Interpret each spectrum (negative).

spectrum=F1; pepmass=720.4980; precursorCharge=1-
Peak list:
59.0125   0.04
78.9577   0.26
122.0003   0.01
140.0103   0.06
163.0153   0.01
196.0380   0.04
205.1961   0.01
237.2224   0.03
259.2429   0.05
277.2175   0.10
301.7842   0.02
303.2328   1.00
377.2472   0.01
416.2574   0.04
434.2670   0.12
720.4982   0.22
Tentatively the lipid PE O-36:6 (C41H72NO7P, [M-H]-). tR 5.1 min. CE 40.
Peaks:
  259.2429 C19H31-
  277.2175 C18H29O2-
  303.2328 C20H31O2-
  434.2670 C21H41NO6P-
  720.4982 C41H71NO7P- precursor

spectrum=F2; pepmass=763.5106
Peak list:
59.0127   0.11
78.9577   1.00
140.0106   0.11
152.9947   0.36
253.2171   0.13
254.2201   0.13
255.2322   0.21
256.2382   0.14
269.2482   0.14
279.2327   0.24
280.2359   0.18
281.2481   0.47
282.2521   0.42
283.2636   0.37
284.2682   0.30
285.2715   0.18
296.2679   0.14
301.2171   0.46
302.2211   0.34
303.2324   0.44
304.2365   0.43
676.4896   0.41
Best ion formula, uncertain: C43H73NO8P-. What was isolated is the M+1 isotope of that ion. tR 5.1 min. CE 40.

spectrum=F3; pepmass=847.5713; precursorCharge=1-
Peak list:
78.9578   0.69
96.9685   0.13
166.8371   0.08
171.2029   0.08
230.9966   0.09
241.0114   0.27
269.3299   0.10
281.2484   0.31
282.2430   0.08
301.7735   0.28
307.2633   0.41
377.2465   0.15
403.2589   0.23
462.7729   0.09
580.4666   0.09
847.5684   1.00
Ion formula C45H84O12P-; adduct and structure open. Another ion of the same compound would help confirm this. tR 5.2 min. CE 40.

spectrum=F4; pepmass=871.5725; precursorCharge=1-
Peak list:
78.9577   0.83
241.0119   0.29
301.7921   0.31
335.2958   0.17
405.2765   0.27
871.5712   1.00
Best ion formula, uncertain: C47H84O12P-. tR 5.2 min. CE 40.

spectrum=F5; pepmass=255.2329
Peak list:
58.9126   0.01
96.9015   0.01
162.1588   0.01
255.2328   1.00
Best ion formula, uncertain: C16H31O2-. A better scan would help confirm this. tR 5.2 min. CE 40.

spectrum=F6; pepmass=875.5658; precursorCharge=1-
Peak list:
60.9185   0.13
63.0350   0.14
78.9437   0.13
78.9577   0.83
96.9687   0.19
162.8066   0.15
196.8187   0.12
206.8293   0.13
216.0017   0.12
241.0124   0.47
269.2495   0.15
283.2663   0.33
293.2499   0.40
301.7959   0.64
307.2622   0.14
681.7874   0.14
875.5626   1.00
Best ion formula, uncertain: C46H84O13P-. tR 5.2 min. CE 40.

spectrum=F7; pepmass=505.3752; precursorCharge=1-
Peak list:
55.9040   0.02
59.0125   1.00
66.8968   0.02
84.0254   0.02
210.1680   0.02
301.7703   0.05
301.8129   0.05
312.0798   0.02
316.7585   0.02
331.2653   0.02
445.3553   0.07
Best ion formula, uncertain: C27H53O8-. A better scan would help confirm this. tR 5.2 min. CE 40.

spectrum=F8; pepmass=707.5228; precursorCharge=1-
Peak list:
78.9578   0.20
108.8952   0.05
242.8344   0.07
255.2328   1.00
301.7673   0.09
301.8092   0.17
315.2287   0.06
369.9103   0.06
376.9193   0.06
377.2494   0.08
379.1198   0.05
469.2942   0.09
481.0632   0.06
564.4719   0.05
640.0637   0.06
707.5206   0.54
Tentative formulas, best first: C40H71N2O8- 0.37. tR 5.2 min. CE 40.

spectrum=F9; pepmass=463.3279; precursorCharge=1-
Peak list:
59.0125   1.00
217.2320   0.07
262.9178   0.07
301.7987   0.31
Best ion formula, uncertain: C24H47O8-. tR 5.2 min. CE 40.

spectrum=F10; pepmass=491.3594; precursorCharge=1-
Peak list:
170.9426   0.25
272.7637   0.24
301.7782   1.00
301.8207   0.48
Best ion formula, uncertain: C26H51O8-. A better scan would help confirm this. Some main peaks are unassigned, so the spectrum may be mixed. tR 5.2 min. CE 40.

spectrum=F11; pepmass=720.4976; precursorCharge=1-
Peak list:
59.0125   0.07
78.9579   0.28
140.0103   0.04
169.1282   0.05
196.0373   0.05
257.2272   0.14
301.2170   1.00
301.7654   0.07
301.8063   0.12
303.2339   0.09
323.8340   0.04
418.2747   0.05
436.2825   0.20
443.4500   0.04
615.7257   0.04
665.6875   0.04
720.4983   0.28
Probably PE 36:4, C41H74NO8P, as [M-H-H2O]-. Another ion of the same compound would help confirm this. tR 5.2 min. CE 40.
Peaks:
  196.0373 C5H11NO5P-
  257.2272 C19H29-
  301.2170 C20H29O2-
  436.2825 C21H43NO6P-
  720.4983 C41H71NO7P- precursor

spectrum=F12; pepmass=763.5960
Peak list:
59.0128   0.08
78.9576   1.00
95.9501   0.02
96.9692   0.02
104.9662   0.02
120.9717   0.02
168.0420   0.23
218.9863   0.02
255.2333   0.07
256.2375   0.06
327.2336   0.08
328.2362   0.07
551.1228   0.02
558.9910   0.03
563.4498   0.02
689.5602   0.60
Ion formula C41H84N2O8P-; adduct and structure open. tR 5.3 min. CE 40.

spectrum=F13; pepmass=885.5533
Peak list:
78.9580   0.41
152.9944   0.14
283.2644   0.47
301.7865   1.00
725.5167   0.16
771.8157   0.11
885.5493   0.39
Best ion formula, uncertain: C47H82O13P-. tR 5.3 min. CE 40.

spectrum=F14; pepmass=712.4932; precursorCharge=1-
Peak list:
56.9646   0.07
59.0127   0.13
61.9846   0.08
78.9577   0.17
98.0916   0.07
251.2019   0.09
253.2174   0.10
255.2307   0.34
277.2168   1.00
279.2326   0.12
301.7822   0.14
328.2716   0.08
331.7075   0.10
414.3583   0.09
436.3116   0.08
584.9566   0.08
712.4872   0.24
Probably PE 34:3, C39H72NO8P, as [M-H]-. A better scan would help confirm this. tR 5.3 min. CE 40.
Peaks:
  251.2019 C16H27O2-
  253.2174 C16H29O2-
  277.2168 C18H29O2-
  279.2326 C18H31O2-
  414.3583 C24H48NO4-
  712.4872 C39H71NO8P- precursor

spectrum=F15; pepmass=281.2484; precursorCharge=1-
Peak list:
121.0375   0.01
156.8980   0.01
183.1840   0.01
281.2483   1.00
Ion formula C18H33O2-; adduct and structure open. A better scan would help confirm this. tR 5.3 min. CE 40.

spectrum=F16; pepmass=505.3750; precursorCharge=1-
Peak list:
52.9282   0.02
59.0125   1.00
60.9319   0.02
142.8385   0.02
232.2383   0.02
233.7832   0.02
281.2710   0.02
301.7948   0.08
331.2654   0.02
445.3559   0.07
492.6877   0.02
Best ion formula, uncertain: C27H53O8-. A better scan would help confirm this. tR 5.3 min. CE 40.

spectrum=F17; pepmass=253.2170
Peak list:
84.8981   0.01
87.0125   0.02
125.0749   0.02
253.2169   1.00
Best ion formula, uncertain: C16H29O2-. A better scan would help confirm this. tR 5.3 min. CE 40.

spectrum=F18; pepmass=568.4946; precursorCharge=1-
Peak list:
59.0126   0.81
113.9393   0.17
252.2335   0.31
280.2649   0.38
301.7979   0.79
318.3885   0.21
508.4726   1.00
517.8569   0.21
Ion formula C34H66NO5-; adduct and structure open. A better scan would help confirm this. tR 5.3 min. CE 40.

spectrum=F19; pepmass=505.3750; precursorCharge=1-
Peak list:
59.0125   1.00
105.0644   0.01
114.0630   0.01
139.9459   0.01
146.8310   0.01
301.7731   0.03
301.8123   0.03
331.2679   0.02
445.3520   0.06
Best ion formula, uncertain: C27H53O8-. A better scan would help confirm this. tR 5.4 min. CE 40.

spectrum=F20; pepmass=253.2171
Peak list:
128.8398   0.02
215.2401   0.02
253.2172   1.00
Best ion formula, uncertain: C16H29O2-. A better scan would help confirm this. tR 5.4 min. CE 40.

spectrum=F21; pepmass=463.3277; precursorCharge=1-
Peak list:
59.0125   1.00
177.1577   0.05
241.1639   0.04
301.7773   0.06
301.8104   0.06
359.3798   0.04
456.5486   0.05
Best ion formula, uncertain: C24H47O8-. A better scan would help confirm this. tR 5.4 min. CE 40.

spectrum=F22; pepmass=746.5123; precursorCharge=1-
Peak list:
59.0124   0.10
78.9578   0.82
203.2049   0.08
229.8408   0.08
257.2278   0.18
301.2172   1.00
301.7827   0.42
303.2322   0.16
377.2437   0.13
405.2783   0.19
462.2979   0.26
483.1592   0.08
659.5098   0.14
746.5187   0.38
C43H73NO7P-; most likely C43H74NO7P as [M-H]-. No structure assigned. Likely class: Glycerophospholipids. tR 5.4 min. CE 40.
Peaks:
  257.2278 C19H29-
  301.2172 C20H29O2-
  303.2322 C20H31O2-
  405.2783 C28H37O2-
  462.2979 C23H45NO6P-
  746.5187 C43H73NO7P- precursor

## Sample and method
Source: Homo sapiens; Rickettsia parkeri
MS platform: Thermo Q Exactive HF hybrid Orbitrap
Preparation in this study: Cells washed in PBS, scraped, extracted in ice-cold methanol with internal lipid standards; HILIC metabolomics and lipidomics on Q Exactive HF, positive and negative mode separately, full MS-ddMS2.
Treatment: Rickettsia parkeri infection
Time: 4 days
Strain: A549
Material: A549 cells
Title: Evolutionary genomics identifies host-directed therapeutics to treat intracellular bacterial infections
